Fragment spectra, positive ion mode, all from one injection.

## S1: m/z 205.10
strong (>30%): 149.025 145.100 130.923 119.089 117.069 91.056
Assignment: Likely inorganic or metal-containing ion. This scan alone may not settle the call. Observed at 11.1 min.

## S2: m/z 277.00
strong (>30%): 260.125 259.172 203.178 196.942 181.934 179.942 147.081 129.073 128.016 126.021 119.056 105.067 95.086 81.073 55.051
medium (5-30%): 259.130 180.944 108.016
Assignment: Likely inorganic or metal-containing ion. This scan alone may not settle the call. Observed at 11.1 min.

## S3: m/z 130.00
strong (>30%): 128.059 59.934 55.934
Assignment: Likely inorganic or metal-containing ion. This scan alone may not settle the call. Observed at 11.1 min.

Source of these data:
Source: Mus musculus
Mass spectrometer: ABI Sciex 5600 TripleTOF
Study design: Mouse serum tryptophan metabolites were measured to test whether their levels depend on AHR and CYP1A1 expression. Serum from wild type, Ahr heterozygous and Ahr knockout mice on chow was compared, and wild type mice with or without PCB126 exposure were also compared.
Material: serum
Treatment: none (chow diet)
Genotype: Ahr heterozygous (Ahr+/-)
Run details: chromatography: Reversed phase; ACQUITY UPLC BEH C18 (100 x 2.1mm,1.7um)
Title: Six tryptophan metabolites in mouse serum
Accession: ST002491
